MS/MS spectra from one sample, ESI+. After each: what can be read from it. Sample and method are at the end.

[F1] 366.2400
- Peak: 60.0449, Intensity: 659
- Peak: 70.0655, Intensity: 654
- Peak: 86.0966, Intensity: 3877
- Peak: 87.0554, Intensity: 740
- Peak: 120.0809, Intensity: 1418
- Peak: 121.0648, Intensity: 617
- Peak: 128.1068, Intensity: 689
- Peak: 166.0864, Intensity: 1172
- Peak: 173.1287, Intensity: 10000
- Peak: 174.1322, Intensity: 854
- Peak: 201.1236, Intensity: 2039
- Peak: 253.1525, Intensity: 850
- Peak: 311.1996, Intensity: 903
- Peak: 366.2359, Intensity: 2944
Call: Small ions: 120.0809 C8H10N+, 87.0554 C3H7N2O+, 86.0966 C5H12N+, 70.0655 C4H8N+, 60.0449 C2H6NO+. No formula scored well. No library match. Retention 144 s.

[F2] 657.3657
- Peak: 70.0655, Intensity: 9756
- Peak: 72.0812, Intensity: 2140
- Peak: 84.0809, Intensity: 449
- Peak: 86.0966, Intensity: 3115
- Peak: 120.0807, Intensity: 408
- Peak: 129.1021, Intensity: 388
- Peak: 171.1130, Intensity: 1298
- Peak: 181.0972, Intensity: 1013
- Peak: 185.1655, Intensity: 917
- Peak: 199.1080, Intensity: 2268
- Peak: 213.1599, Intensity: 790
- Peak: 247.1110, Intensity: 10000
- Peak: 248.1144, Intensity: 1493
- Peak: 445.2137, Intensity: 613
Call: Small ions: 86.0966 C5H12N+, 72.0812 C4H10N+, 70.0655 C4H8N+. No formula scored well. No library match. Retention 147 s.

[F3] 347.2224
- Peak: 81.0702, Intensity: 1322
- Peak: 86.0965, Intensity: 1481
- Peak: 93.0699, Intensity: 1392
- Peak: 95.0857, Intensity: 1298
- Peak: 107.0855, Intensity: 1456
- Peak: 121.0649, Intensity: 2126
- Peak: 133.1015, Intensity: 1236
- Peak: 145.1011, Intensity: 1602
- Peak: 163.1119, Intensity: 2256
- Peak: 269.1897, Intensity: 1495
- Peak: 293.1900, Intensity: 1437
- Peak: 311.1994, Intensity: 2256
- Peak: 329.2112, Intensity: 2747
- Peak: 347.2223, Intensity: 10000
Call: Mass differences fit H2O to 329.2112, 3 H2O to 293.1900. Small ions: 145.1011 C11H13+, 133.1015 C10H13+, 107.0855 C8H11+, 95.0857 C7H11+, 93.0699 C7H9+, 86.0965 C5H12N+, 81.0702 C6H9+. No formula scored well. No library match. Retention 151 s.

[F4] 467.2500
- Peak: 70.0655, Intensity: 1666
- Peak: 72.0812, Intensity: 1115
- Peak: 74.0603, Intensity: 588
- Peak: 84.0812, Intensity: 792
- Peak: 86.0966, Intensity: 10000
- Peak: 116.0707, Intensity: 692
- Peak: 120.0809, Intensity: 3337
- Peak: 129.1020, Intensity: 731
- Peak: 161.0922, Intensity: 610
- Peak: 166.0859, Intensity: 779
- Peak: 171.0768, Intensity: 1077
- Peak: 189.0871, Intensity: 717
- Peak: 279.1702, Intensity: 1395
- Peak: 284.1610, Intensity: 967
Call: Tentative composition C22H35N4O7+. Retention 149 s.
Assigned peaks: 284.1610 C13H22N3O4+ loss of C9H13NO3; 279.1702 C15H23N2O3+ loss of C7H12N2O4; 189.0871 C7H13N2O4+; 171.0768 C7H11N2O3+; 166.0859 C9H12NO2+; 161.0922 C6H13N2O3+; 129.1020 C6H13N2O+; 120.0809 C8H10N+; 116.0707 C5H10NO2+; 86.0966 C5H12N+; 84.0812 C5H10N+; 74.0603 C3H8NO+; 72.0812 C4H10N+; 70.0655 C4H8N+

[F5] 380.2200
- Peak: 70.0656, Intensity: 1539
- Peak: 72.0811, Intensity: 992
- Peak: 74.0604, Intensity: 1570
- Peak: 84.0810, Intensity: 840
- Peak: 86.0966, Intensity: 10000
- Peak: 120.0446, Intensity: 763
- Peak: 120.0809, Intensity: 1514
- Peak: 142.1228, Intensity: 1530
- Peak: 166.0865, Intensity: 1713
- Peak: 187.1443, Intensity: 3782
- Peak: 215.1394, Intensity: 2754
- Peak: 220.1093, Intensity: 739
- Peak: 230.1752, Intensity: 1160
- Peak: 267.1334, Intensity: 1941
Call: Tentatively Thr-Ile-Phe, CCC(C)C(NC(=O)C(N)C(C)O)C(=O)NC(Cc1ccccc1)C(=O)O or a related isomer (C19H29N3O5, [M+H]+). Likely class: Polypeptides. Retention 144 s.
Chance of each structure for C19H29N3O5 [M+H]+: Ile-Thr-Phe, CCC(C)C(N)C(=O)NC(C(=O)NC(Cc1ccccc1)C(=O)O)C(C)O 30%; Leu-Thr-Phe, CC(C)CC(N)C(=O)NC(C(=O)NC(Cc1ccccc1)C(=O)O)C(C)O 8%; Thr-Ile-Phe, CCC(C)C(NC(=O)C(N)C(C)O)C(=O)NC(Cc1ccccc1)C(=O)O 3%; none of these 59%
Assigned peaks: 267.1334 C13H19N2O4+ loss of C6H11NO; 230.1752 C12H24NO3+ loss of C7H6N2O2; 215.1394 C10H19N2O3+ loss of C9H11NO2; 187.1443 C9H19N2O2+ loss of C10H11NO3; 166.0865 C9H12NO2+; 142.1228 C8H16NO+; 120.0809 C8H10N+; 120.0446 C7H6NO+; 86.0966 C5H12N+; 84.0810 C5H10N+; 74.0604 C3H8NO+; 72.0811 C4H10N+; 70.0656 C4H8N+

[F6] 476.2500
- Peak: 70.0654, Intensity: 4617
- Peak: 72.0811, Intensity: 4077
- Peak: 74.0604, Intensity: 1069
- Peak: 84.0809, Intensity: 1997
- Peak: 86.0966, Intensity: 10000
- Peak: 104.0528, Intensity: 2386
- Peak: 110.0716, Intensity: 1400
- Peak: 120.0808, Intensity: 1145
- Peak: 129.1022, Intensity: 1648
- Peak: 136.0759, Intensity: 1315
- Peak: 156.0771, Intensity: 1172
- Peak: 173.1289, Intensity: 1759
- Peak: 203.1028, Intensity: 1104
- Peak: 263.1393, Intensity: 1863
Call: Tentative composition C20H38N5O6S+. Retention 144 s.
Assigned peaks: 263.1393 C14H19N2O3+; 203.1028 C8H15N2O4+; 173.1289 C8H17N2O2+; 156.0771 C6H10N3O2+; 136.0759 C8H10NO+; 129.1022 C6H13N2O+; 120.0808 C8H10N+; 110.0716 C5H8N3+; 104.0528 C4H10NS+; 86.0966 C5H12N+; 84.0809 C5H10N+; 74.0604 C3H8NO+; 72.0811 C4H10N+; 70.0654 C4H8N+

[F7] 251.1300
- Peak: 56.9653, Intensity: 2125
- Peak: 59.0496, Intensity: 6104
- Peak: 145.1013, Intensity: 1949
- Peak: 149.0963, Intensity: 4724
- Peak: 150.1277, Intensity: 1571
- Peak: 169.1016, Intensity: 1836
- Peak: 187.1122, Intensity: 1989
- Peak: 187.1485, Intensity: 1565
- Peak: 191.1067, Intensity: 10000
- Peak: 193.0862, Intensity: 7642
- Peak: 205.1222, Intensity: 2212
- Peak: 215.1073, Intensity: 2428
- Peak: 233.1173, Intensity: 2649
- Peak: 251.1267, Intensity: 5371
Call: Small ions: 150.1277 C10H16N+, 145.1013 C11H13+, 59.0496 C3H7O+. No formula scored well. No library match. Retention 146 s.

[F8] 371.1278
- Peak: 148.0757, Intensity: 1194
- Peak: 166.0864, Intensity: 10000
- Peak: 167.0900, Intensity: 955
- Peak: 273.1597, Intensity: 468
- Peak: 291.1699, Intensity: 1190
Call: Mass differences fit SO3 to 291.1699. Tentative formulas, best first: C16H23N2O6S+ 0.18. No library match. Retention 153 s.

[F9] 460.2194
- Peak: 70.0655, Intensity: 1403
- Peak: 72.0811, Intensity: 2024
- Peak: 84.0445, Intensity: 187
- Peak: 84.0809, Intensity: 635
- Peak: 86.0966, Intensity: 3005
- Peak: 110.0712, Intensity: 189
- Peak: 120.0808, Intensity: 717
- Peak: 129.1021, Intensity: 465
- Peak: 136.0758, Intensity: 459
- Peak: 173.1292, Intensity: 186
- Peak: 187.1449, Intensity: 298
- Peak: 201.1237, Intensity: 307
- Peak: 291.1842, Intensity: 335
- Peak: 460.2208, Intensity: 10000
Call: Ion C25H31N3NaO4+, likely [M+Na]+ of C25H31N3O4; structure open. Retention 150 s.
Chance of each structure for C25H31N3O4 [M+Na]+: Dicoumaroyl Spermidine, O=C(C=Cc1ccc(O)cc1)NCCCCNCCCNC(=O)C=Cc1ccc(O)cc1 14%; O=C1CC(c2ccc(O)cc2)NCCCN(C(=O)C=Cc2ccc(O)cc2)CCCCN1 13%; Lunarine, O=C1CCC23C=CC(=O)NCCCCNCCCNC(=O)C=Cc4ccc(c2c4)OC3C1 8%; none of these 65%
Assigned peaks: 460.2208 C25H31N3NaO4+ precursor; 201.1237 C9H17N2O3+; 136.0758 C8H10NO+; 129.1021 C6H13N2O+; 120.0808 C8H10N+; 110.0712 C5H8N3+; 86.0966 C5H12N+; 84.0809 C5H10N+; 84.0445 C4H6NO+; 72.0811 C4H10N+; 70.0655 C4H8N+

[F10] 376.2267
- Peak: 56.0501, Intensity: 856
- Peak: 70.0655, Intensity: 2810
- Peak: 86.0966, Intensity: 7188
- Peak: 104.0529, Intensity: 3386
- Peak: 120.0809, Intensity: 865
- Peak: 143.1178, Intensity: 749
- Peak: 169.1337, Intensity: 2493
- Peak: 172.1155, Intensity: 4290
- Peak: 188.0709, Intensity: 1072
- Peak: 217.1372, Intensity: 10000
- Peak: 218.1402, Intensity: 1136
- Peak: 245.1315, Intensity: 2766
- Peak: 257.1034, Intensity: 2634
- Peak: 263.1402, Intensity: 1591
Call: Tentative composition C17H34N3O4S+. This scan alone may not settle the call. Retention 151 s.
Assigned peaks: 245.1315 C11H21N2O2S+ loss of C6H13NO2; 217.1372 C10H21N2OS+ loss of C7H13NO3; 188.0709 C11H10NO2+ loss of C6H24N2O2S; 172.1155 C9H18NS+; 169.1337 C9H17N2O+; 143.1178 C7H15N2O+; 120.0809 C8H10N+; 104.0529 C4H10NS+; 86.0966 C5H12N+; 70.0655 C4H8N+; 56.0501 C3H6N+

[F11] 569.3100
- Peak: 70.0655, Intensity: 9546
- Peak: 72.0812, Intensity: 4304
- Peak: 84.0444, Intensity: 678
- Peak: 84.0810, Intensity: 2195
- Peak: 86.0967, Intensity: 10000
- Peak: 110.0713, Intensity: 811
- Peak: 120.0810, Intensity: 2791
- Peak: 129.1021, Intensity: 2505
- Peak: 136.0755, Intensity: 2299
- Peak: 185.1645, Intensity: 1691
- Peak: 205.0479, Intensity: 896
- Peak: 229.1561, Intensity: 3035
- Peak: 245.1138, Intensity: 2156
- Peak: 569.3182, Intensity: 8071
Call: Small ions: 120.0810 C8H10N+, 86.0967 C5H12N+, 84.0810 C5H10N+, 84.0444 C4H6NO+, 72.0812 C4H10N+, 70.0655 C4H8N+. No formula scored well. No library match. Retention 148 s.

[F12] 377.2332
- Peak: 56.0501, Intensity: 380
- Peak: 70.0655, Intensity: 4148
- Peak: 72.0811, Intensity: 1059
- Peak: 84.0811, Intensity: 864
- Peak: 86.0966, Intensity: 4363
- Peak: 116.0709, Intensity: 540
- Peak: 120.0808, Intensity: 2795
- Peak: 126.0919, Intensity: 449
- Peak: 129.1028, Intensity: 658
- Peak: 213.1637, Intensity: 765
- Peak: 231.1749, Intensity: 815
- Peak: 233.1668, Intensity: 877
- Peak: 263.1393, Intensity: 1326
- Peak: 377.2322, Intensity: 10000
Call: Mass differences fit C6H10O4 to 231.1749. Small ions: 129.1028 C6H13N2O+, 126.0919 C7H12NO+, 120.0808 C8H10N+, 116.0709 C5H10NO2+, 86.0966 C5H12N+, 84.0811 C5H10N+, 72.0811 C4H10N+, 70.0655 C4H8N+, 56.0501 C3H6N+. No formula scored well. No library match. Retention 147 s.

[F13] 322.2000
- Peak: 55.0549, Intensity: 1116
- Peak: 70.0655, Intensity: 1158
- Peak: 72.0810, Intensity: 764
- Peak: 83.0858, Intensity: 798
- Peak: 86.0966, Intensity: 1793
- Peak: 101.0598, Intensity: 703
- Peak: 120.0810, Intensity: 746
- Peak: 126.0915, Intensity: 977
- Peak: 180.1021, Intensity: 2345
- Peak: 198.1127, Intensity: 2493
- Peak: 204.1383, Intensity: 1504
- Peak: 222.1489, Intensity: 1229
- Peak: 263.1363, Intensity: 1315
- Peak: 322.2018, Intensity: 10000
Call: Tentative composition C18H28NO4+. Retention 148 s.
Assigned peaks: 322.2018 C18H28NO4+ precursor; 222.1489 C13H20NO2+ loss of C5H8O2; 204.1383 C13H18NO+ loss of C5H10O3; 198.1127 C10H16NO3+ loss of C8H12O; 180.1021 C10H14NO2+ loss of C8H14O2; 126.0915 C7H12NO+ loss of C11H16O3; 120.0810 C8H10N+; 101.0598 C5H9O2+; 86.0966 C5H12N+; 83.0858 C6H11+; 72.0810 C4H10N+; 70.0655 C4H8N+; 55.0549 C4H7+

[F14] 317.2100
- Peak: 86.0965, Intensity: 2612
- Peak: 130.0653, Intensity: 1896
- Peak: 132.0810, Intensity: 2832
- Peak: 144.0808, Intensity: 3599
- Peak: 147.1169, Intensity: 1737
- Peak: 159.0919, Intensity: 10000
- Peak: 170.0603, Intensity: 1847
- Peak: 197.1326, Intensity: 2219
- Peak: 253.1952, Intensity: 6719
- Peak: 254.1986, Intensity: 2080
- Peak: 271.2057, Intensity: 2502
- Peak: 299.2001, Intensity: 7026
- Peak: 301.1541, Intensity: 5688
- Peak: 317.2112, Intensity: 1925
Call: Mass differences fit H2O to 299.2001, CH2O2 to 271.2057, CH2O2 + H2O to 253.1952. Small ions: 147.1169 C11H15+, 86.0965 C5H12N+. No formula scored well. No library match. Retention 152 s.

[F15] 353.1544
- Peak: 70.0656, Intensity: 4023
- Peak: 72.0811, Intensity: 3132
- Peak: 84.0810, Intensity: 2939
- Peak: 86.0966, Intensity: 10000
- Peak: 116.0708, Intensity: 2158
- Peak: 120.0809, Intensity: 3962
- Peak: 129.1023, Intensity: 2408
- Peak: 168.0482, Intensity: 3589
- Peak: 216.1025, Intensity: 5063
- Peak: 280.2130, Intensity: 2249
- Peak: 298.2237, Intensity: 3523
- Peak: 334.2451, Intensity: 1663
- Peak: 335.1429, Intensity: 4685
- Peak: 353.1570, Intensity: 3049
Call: Mass differences fit H2O to 335.1429. Small ions: 120.0809 C8H10N+, 116.0708 C5H10NO2+, 86.0966 C5H12N+, 84.0810 C5H10N+, 72.0811 C4H10N+, 70.0656 C4H8N+. Tentative formulas, best first: C17H25N2O4S+ 0.10. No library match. Retention 144 s.

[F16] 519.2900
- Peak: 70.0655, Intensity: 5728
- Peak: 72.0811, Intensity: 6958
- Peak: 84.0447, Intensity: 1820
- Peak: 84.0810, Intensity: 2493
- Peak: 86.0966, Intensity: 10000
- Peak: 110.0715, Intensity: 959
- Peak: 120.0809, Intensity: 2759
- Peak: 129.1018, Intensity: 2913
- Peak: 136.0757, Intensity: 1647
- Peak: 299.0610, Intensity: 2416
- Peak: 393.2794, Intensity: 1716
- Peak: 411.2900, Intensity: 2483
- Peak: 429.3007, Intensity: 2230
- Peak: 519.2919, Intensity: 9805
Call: Small ions: 120.0809 C8H10N+, 86.0966 C5H12N+, 84.0810 C5H10N+, 84.0447 C4H6NO+, 72.0811 C4H10N+, 70.0655 C4H8N+. No formula scored well. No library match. Retention 149 s.

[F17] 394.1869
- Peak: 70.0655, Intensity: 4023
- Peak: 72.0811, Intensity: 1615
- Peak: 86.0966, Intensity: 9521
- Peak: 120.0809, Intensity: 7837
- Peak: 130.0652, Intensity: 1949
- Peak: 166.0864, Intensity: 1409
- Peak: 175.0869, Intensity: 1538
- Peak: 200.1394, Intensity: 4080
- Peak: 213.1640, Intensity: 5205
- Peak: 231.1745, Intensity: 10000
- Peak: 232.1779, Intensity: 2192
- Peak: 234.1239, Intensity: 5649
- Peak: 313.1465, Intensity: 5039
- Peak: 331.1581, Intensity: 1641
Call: Tentative composition C20H28NO7+. This scan alone may not settle the call. Retention 146 s.
Assigned peaks: 234.1239 C14H18O3+•; 231.1745 C16H23O+ loss of C4H5NO6; 213.1640 C16H21+ loss of C4H7NO7; 166.0864 C9H12NO2+

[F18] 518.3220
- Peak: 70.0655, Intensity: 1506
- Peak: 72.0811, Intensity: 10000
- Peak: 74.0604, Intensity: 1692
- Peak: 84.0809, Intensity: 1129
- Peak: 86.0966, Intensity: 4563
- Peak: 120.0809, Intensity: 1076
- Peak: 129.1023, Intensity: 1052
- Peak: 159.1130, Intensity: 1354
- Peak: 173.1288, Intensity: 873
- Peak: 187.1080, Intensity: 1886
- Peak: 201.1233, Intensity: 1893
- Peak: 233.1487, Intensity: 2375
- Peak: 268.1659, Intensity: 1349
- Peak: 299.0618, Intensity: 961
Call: Tentative composition C23H44N5O8+. Retention 146 s.
Assigned peaks: 268.1659 C13H22N3O3+; 233.1487 C10H21N2O4+; 201.1233 C9H17N2O3+; 187.1080 C8H15N2O3+; 173.1288 C8H17N2O2+; 159.1130 C7H15N2O2+; 129.1023 C6H13N2O+; 120.0809 C8H10N+; 86.0966 C5H12N+; 84.0809 C5H10N+; 74.0604 C3H8NO+; 72.0811 C4H10N+; 70.0655 C4H8N+

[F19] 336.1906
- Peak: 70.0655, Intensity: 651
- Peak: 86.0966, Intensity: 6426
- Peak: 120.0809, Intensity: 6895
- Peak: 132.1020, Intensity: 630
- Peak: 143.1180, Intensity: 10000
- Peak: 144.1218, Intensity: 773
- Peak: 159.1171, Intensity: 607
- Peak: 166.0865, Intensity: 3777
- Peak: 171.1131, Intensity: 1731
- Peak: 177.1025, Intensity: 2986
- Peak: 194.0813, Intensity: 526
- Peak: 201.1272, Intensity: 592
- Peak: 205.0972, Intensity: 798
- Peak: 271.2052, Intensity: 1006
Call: Tentatively Gly-Leu-Phe, CC(C)CC(NC(=O)CN)C(=O)NC(Cc1ccccc1)C(=O)O or a related isomer (C17H25N3O4, [M+H]+). Retention 151 s.
Chance of each structure for C17H25N3O4 [M+H]+: Gly-Leu-Phe, CC(C)CC(NC(=O)CN)C(=O)NC(Cc1ccccc1)C(=O)O 29%; Gly-Phe-Leu, CC(C)CC(NC(=O)C(Cc1ccccc1)NC(=O)CN)C(=O)O 5%; Gly-Phe-Ile, CCC(C)C(NC(=O)C(Cc1ccccc1)NC(=O)CN)C(=O)O 5%; Gly-Ile-Phe, CCC(C)C(NC(=O)CN)C(=O)NC(Cc1ccccc1)C(=O)O 5%; none of these 56%
Assigned peaks: 205.0972 C11H13N2O2+ loss of C6H13NO2; 201.1272 C14H17O+ loss of C3H9N3O3; 194.0813 C10H12NO3+ loss of C7H14N2O; 177.1025 C10H13N2O+ loss of C7H13NO3; 171.1131 C8H15N2O2+ loss of C9H11NO2; 166.0865 C9H12NO2+ loss of C8H14N2O2; 159.1171 C12H15+ loss of C5H11N3O4; 143.1180 C7H15N2O+ loss of C10H11NO3; 132.1020 C6H14NO2+; 120.0809 C8H10N+; 86.0966 C5H12N+; 70.0655 C4H8N+

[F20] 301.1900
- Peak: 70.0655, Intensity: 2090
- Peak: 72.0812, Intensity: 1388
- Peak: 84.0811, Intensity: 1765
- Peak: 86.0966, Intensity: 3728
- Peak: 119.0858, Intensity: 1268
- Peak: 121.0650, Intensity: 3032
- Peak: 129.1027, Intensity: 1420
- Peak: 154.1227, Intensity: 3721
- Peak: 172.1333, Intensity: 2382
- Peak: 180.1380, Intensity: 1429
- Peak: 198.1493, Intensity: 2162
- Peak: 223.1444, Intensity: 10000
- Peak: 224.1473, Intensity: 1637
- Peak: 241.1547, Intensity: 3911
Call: Mass differences fit C6H6 to 223.1444. Small ions: 129.1027 C6H13N2O+, 119.0858 C9H11+, 86.0966 C5H12N+, 84.0811 C5H10N+, 72.0812 C4H10N+, 70.0655 C4H8N+. No formula scored well. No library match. Retention 149 s.

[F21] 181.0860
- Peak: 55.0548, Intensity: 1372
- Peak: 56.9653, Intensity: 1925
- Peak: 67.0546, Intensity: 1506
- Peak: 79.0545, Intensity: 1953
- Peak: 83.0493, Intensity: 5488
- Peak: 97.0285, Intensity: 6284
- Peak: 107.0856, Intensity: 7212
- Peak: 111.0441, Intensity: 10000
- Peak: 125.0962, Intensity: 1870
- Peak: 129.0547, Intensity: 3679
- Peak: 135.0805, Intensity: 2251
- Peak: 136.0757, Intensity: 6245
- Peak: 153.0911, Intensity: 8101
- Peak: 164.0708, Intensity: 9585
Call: Tentative composition C10H13O3+. Retention 144 s.
Assigned peaks: 153.0911 C9H13O2+ loss of CO; 135.0805 C9H11O+ loss of CH2O2; 129.0547 C6H9O3+ loss of C4H4; 125.0962 C8H13O+ loss of C2O2; 111.0441 C6H7O2+ loss of C4H6O; 107.0856 C8H11+ loss of C2H2O3; 97.0285 C5H5O2+ loss of C5H8O; 83.0493 C5H7O+ loss of C5H6O2; 79.0545 C6H7+ loss of C4H6O3; 67.0546 C5H7+ loss of C5H6O3; 55.0548 C4H7+ loss of C6H6O3

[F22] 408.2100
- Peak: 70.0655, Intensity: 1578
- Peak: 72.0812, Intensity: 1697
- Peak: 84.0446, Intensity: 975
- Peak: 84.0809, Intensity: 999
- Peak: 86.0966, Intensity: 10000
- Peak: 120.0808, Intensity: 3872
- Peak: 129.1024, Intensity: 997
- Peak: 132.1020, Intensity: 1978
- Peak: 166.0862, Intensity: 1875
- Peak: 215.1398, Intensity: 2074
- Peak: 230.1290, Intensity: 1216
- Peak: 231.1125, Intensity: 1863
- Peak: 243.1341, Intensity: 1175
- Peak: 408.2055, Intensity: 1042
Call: Tentatively Glu-Ile-Phe, CCC(C)C(NC(=O)C(N)CCC(=O)O)C(=O)NC(Cc1ccccc1)C(=O)O or a related isomer (C20H29N3O6, [M+H]+). Likely class: Polypeptides. Retention 145 s.
Chance of each structure for C20H29N3O6 [M+H]+: Glu-Phe-Ile, CCC(C)C(NC(=O)C(Cc1ccccc1)NC(=O)C(N)CCC(=O)O)C(=O)O 10%; Glu-Ile-Phe, CCC(C)C(NC(=O)C(N)CCC(=O)O)C(=O)NC(Cc1ccccc1)C(=O)O 7%; none of these 83%
Assigned peaks: 243.1341 C11H19N2O4+ loss of C9H11NO2; 231.1125 C13H15N2O2+ loss of C7H15NO4; 230.1290 C13H16N3O+ loss of C7H14O5; 215.1398 C10H19N2O3+ loss of C10H11NO3; 166.0862 C9H12NO2+; 132.1020 C6H14NO2+; 129.1024 C6H13N2O+; 120.0808 C8H10N+; 86.0966 C5H12N+; 84.0809 C5H10N+; 84.0446 C4H6NO+; 72.0812 C4H10N+; 70.0655 C4H8N+

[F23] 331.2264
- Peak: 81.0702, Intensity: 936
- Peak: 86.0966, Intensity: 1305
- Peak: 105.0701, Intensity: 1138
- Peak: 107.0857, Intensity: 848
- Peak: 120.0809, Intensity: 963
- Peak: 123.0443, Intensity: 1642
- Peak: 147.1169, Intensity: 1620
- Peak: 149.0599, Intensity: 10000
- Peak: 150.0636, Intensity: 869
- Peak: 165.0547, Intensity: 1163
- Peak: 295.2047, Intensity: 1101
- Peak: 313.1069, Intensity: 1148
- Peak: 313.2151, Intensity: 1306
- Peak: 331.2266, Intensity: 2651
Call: Mass differences fit H2O to 313.2151, 2 H2O to 295.2047. Small ions: 147.1169 C11H15+, 120.0809 C8H10N+, 107.0857 C8H11+, 105.0701 C8H9+, 86.0966 C5H12N+, 81.0702 C6H9+. No formula scored well. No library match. Retention 150 s.

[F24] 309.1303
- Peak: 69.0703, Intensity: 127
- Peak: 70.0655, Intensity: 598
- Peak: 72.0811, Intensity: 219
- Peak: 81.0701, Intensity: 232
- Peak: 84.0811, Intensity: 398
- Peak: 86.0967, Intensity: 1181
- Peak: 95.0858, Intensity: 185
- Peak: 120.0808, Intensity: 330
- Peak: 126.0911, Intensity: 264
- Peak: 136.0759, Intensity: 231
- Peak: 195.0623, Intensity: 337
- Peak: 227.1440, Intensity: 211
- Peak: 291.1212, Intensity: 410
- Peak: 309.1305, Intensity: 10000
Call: Mass differences fit H2O to 291.1212. Small ions: 120.0808 C8H10N+, 95.0858 C7H11+, 86.0967 C5H12N+, 84.0811 C5H10N+, 81.0701 C6H9+, 72.0811 C4H10N+, 70.0655 C4H8N+, 69.0703 C5H9+. Tentative formulas, best first: C12H25N2O3S2+ 0.21. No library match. Retention 146 s.

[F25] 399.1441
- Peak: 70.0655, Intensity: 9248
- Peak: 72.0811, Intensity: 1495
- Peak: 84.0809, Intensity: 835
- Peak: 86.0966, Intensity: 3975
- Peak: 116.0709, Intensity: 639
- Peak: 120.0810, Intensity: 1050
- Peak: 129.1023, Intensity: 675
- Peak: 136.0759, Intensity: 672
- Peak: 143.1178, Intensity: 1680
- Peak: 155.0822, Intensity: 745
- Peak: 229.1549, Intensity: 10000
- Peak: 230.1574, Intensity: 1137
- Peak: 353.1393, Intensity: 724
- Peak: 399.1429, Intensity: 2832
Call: Small ions: 120.0810 C8H10N+, 116.0709 C5H10NO2+, 86.0966 C5H12N+, 84.0809 C5H10N+, 72.0811 C4H10N+, 70.0655 C4H8N+. No formula scored well. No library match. Retention 147 s.

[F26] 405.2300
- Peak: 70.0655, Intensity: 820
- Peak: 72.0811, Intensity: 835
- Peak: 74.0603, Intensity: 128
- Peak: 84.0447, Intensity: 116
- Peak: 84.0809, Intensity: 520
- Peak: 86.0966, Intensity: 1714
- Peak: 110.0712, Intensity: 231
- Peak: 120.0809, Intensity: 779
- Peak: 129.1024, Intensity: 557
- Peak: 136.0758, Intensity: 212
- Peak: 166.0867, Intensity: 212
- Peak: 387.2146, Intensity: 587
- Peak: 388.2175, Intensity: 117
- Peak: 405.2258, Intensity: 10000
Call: Small ions: 120.0809 C8H10N+, 86.0966 C5H12N+, 84.0809 C5H10N+, 84.0447 C4H6NO+, 74.0603 C3H8NO+, 72.0811 C4H10N+, 70.0655 C4H8N+. No formula scored well. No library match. Retention 146 s.

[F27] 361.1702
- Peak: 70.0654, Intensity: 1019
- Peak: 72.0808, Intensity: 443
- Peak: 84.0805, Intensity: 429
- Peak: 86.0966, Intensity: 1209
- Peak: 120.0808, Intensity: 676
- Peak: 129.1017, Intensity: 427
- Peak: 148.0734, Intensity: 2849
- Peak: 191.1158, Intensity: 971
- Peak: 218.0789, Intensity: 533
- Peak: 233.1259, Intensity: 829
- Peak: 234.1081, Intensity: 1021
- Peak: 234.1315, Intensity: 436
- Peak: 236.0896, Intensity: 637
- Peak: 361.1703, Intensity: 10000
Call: Tentative composition C14H25N4O7+. The call may need more than this one scan. Retention 148 s.
Assigned peaks: 361.1703 C14H25N4O7+ precursor; 234.1081 C8H16N3O5+ loss of C6H9NO2; 129.1017 C6H13N2O+; 120.0808 C8H10N+; 86.0966 C5H12N+; 84.0805 C5H10N+; 72.0808 C4H10N+; 70.0654 C4H8N+

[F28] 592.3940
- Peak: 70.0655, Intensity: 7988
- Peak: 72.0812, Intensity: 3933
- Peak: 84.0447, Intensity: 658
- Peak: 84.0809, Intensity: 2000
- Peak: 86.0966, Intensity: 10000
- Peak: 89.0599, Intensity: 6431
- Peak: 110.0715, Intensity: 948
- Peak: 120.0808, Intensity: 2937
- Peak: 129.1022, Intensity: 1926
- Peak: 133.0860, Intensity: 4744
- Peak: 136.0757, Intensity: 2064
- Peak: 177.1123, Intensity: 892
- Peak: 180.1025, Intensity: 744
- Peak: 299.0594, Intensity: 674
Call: Tentative composition C26H58NO13+. Likely class: Organooxygen compounds. This scan alone may not settle the call. Retention 148 s.
Assigned peaks: 299.0594 C9H15O11+; 180.1025 C10H14NO2+; 177.1123 C8H17O4+; 133.0860 C6H13O3+; 89.0599 C4H9O2+

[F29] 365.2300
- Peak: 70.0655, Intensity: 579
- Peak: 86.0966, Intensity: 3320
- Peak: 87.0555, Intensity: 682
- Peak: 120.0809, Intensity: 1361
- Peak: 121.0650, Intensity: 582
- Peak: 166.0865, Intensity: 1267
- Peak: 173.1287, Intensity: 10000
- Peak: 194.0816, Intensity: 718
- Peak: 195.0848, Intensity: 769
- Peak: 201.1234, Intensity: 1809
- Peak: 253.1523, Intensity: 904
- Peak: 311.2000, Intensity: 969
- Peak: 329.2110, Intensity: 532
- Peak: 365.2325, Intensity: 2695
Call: Small ions: 120.0809 C8H10N+, 87.0555 C3H7N2O+, 86.0966 C5H12N+, 70.0655 C4H8N+. Tentative formulas, best first: C17H29N6O3+ 0.13; C16H33N2O7+ 0.11. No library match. Retention 144 s.

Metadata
Sample origin: Rattus norvegicus
Instrument: Q Exactive
Sample metadata: material: feces
Dataset: ONR RatStudy
Repository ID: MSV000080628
